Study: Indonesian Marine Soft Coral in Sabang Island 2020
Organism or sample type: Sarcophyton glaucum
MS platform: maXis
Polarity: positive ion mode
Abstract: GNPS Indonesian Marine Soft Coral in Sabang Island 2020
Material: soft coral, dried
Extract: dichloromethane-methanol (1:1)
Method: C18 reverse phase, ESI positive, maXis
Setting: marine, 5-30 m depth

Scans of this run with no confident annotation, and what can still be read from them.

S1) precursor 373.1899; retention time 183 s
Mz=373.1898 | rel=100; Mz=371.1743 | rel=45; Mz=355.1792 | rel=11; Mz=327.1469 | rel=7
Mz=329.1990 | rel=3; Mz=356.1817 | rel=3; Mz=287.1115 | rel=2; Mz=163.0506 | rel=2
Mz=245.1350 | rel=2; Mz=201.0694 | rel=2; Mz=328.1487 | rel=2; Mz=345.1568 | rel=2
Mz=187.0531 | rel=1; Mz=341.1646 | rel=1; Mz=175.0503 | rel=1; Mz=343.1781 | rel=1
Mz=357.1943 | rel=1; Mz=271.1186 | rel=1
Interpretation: Mass differences fit H2O to 355.1792, C2H6O to 327.1469.

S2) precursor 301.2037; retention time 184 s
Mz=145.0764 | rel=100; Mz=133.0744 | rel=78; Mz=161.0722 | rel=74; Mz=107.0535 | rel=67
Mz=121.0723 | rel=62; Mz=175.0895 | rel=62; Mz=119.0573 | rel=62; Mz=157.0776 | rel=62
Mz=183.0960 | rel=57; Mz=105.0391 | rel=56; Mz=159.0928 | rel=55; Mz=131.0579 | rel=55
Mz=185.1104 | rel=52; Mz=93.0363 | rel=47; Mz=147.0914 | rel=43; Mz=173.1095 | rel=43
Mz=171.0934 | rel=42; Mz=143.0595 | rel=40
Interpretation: Fragments with one fitting formula: 147.0914 C9H11N2+, 145.0764 C9H9N2+.

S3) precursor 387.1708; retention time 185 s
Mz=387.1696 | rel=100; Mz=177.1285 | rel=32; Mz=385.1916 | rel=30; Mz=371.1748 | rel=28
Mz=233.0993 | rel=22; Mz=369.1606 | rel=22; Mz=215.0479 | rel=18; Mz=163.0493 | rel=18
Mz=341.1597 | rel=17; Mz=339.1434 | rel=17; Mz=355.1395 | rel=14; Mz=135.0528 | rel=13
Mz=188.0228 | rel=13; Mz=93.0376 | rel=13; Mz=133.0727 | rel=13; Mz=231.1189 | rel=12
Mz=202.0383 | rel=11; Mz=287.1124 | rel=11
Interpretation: Ion formula probably C24H23N2O3+. This ion alone may not settle the call.

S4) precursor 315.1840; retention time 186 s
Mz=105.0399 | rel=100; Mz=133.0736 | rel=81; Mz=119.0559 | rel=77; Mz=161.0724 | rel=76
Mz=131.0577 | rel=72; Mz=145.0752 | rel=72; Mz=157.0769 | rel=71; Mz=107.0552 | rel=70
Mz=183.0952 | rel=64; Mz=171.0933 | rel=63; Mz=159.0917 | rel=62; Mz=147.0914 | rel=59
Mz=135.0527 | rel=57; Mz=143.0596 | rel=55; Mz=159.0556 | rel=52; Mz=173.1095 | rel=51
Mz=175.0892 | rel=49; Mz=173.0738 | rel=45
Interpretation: Fragments with one fitting formula: 147.0914 C9H11N2+.

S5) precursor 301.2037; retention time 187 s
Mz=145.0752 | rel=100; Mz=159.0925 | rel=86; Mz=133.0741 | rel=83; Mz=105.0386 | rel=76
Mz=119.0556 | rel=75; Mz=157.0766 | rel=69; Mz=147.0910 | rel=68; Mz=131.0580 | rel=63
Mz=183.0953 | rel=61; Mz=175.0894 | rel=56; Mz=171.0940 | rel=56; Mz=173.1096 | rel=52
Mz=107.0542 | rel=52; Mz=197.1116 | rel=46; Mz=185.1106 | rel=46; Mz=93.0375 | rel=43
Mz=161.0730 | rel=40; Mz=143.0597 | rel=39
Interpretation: No confident match or formula.

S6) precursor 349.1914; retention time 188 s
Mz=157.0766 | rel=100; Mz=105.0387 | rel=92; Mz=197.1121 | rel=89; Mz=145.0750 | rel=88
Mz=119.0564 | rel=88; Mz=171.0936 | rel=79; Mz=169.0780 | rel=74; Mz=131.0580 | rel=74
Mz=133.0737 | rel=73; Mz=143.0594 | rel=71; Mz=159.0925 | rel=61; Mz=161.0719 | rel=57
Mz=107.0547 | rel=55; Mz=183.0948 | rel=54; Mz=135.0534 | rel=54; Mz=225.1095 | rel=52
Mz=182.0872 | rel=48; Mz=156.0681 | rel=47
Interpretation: Unassigned.

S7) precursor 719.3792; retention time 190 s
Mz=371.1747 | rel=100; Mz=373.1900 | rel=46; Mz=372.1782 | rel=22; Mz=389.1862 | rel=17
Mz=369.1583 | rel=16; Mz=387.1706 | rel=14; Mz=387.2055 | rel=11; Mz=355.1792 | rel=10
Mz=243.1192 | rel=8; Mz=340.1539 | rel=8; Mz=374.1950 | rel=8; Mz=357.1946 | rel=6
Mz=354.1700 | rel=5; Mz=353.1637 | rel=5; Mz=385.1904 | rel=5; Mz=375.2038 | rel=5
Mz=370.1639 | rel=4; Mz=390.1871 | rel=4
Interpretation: Ranked ion formulas (unconfirmed): C34H59N2O12S+, score 0.25.

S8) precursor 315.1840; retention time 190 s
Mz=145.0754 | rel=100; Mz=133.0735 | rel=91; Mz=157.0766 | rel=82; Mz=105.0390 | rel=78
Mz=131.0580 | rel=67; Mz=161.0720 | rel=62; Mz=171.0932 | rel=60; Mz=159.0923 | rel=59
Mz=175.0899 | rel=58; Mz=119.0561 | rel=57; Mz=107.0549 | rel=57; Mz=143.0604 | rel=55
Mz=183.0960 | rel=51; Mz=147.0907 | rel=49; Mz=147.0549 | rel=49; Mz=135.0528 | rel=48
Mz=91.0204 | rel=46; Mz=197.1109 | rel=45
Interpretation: Fragments with one fitting formula: 143.0604 C9H7N2+.

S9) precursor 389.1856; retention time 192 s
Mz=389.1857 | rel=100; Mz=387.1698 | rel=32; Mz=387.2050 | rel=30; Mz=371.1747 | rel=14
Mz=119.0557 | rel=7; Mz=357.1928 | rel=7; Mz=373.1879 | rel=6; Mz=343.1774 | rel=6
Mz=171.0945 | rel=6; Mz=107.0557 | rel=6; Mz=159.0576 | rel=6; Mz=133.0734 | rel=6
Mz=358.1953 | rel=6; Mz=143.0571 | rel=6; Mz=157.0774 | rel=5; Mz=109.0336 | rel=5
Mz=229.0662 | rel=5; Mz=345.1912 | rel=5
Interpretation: Mass differences fit H2O to 371.1747.

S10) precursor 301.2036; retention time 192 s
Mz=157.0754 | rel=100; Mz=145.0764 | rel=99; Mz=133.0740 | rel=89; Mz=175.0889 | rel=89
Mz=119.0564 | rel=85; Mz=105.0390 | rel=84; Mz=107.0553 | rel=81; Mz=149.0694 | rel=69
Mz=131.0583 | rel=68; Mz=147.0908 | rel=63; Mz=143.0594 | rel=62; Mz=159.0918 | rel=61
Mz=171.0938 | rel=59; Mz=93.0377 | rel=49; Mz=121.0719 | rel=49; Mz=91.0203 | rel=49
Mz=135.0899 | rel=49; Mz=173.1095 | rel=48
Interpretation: Fragments with one fitting formula: 145.0764 C9H9N2+.

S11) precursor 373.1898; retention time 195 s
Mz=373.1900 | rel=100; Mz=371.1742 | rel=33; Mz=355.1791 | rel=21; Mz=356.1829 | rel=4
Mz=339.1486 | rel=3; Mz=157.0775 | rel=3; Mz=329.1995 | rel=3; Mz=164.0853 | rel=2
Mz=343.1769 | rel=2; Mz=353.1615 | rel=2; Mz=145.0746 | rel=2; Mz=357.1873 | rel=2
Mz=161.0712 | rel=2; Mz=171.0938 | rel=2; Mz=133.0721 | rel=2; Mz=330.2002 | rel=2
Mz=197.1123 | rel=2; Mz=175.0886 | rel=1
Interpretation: Ranked ion formulas (unconfirmed): C17H30N2O5P+, score 0.09. Mass differences fit H2O to 355.1791.

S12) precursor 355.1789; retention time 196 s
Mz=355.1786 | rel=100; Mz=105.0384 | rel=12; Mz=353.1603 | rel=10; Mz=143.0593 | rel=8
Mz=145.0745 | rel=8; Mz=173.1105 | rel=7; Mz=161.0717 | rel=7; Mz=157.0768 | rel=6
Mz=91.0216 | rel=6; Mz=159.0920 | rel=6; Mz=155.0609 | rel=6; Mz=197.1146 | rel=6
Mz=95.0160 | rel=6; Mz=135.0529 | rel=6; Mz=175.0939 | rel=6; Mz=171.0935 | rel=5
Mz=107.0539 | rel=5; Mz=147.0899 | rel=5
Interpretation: Fragments with one fitting formula: 155.0609 C10H7N2+.

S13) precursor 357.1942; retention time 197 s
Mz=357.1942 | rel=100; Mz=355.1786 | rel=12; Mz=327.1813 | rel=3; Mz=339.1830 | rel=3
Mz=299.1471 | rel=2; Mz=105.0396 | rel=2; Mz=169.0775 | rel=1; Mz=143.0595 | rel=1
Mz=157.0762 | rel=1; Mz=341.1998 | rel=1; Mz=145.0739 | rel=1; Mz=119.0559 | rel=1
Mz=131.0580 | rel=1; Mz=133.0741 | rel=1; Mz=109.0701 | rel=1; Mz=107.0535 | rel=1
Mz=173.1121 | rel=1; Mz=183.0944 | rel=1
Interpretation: Ranked ion formulas (unconfirmed): C17H30N2O4P+, score 0.53. The first would be C17H29N2O4P as [M+H]+. If C17H30N2O4P+: main product ions: 339.1830 C17H28N2O3P+, 143.0595 C9H7N2+. Mass differences fit H2O to 339.1830.

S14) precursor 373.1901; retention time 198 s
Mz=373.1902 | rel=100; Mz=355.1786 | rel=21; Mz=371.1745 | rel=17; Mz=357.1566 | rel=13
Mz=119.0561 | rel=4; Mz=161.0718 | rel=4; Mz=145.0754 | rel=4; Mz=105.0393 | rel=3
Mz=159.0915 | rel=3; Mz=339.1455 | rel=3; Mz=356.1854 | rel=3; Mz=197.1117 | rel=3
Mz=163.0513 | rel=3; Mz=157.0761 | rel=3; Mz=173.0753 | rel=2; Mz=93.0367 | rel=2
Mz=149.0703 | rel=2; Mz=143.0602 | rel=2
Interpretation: Mass differences fit H2O to 355.1786. Fragments with one fitting formula: 143.0602 C9H7N2+.

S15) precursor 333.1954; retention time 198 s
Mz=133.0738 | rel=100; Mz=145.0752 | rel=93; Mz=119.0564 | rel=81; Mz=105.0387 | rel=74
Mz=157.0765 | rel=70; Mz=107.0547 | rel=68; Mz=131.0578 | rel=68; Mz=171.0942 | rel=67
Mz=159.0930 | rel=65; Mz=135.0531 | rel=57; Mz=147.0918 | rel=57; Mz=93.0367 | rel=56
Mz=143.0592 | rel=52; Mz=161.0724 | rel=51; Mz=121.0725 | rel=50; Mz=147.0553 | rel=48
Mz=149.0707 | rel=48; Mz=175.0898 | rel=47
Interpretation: Fragments with one fitting formula: 147.0918 C9H11N2+.

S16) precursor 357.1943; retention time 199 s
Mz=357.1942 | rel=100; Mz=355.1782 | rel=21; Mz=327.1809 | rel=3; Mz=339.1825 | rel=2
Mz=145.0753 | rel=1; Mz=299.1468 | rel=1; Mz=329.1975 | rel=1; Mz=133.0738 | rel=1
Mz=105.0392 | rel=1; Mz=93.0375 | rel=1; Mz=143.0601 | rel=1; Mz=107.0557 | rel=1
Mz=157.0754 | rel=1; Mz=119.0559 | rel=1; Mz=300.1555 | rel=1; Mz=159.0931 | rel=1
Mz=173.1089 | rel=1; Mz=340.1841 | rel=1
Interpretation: Ranked ion formulas (unconfirmed): C17H30N2O4P+, score 0.62. The first would be C17H29N2O4P as [M+H]+. If C17H30N2O4P+: fragment formulas: 339.1825 C17H28N2O3P+, 145.0753 C9H9N2+.

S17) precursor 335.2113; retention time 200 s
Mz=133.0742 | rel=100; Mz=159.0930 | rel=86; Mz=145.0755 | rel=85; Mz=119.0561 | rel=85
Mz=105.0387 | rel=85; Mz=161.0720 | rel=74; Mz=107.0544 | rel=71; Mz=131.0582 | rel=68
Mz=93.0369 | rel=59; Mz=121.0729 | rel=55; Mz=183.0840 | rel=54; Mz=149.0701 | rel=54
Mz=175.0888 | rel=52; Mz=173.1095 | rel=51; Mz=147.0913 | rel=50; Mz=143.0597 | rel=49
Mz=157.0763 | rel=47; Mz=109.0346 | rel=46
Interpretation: Fragments with one fitting formula: 147.0913 C9H11N2+, 145.0755 C9H9N2+.

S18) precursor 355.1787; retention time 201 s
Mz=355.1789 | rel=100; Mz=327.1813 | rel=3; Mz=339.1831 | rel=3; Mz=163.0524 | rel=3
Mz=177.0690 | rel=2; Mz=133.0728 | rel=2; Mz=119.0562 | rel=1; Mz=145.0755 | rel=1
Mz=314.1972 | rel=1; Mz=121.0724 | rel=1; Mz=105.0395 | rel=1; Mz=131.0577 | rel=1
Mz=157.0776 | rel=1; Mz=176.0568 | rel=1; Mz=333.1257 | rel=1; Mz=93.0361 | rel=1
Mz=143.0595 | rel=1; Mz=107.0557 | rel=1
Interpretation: Fragments with one fitting formula: 145.0755 C9H9N2+.

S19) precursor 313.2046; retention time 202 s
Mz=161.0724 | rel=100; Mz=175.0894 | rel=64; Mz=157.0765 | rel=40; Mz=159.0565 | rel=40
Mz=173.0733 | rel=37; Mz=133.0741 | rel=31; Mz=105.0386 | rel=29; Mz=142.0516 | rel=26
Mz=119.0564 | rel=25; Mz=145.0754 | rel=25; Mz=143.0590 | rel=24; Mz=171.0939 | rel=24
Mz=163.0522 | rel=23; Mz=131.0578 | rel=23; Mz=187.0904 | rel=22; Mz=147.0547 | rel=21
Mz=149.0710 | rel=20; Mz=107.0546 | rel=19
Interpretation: Not annotated.

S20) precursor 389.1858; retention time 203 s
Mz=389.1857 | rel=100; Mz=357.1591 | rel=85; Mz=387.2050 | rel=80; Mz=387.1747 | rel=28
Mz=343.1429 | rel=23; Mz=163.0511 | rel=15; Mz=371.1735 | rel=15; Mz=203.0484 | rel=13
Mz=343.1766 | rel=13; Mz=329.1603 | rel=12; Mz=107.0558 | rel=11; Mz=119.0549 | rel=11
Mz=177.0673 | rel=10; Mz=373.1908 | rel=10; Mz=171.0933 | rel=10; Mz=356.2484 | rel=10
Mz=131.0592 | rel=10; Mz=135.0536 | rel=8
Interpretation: Mass differences fit H2O to 371.1735, CH4O to 357.1591, C2H6O to 343.1429.

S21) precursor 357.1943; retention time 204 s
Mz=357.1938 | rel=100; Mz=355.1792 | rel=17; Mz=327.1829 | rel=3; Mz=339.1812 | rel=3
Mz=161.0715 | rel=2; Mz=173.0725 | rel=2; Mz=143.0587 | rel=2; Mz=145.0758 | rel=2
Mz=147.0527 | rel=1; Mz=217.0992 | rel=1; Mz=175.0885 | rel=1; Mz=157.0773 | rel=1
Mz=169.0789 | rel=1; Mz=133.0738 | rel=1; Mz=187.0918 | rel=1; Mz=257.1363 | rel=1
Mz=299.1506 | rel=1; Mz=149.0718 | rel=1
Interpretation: Ranked ion formulas (unconfirmed): C17H30N2O4P+, score 0.76. The first would be C17H29N2O4P as [M+H]+. If C17H30N2O4P+: assigned ions: 327.1829 C16H28N2O3P+, 217.0992 C10H18O3P+, 161.0715 C9H9N2O+, 145.0758 C9H9N2+, 143.0587 C2H12N2O3P+. Mass differences fit CH2O to 327.1829.

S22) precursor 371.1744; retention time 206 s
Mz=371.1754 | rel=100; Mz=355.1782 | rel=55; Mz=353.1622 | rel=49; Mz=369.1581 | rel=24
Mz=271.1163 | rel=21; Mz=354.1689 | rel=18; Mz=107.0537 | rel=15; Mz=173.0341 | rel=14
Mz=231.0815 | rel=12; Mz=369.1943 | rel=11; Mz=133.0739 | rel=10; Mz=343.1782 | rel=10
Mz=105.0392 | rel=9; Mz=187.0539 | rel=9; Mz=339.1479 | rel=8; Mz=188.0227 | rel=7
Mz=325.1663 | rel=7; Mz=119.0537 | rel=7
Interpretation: Mass differences fit H2O to 353.1622, CO to 343.1782, CH4O to 339.1479.

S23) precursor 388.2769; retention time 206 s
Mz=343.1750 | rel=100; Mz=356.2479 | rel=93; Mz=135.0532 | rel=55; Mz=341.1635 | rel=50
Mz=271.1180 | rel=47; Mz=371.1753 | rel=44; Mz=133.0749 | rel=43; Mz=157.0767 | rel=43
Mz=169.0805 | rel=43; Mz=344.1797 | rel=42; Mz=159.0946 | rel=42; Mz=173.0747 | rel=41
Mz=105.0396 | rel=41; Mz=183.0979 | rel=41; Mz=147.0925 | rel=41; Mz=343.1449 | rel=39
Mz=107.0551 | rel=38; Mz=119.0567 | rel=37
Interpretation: No annotation.

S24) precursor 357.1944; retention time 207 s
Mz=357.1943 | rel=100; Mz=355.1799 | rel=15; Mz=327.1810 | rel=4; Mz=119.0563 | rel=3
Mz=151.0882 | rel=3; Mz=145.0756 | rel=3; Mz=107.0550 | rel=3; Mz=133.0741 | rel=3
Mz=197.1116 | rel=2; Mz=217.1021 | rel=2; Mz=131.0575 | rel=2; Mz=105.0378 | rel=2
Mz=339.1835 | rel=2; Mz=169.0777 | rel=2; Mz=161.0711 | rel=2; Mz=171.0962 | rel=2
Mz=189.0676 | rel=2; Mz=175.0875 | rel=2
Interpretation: Mass differences fit H2O to 339.1835. Fragments with one fitting formula: 145.0756 C9H9N2+.

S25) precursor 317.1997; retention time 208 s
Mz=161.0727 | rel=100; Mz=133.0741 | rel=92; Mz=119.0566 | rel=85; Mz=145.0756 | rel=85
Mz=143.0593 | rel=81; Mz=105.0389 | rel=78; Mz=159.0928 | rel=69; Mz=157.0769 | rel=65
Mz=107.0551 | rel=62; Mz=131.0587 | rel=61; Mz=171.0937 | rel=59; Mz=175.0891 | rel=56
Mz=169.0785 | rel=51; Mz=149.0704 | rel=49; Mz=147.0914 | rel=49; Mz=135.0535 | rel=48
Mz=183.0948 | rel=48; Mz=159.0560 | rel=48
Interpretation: Fragments with one fitting formula: 147.0914 C9H11N2+, 145.0756 C9H9N2+.
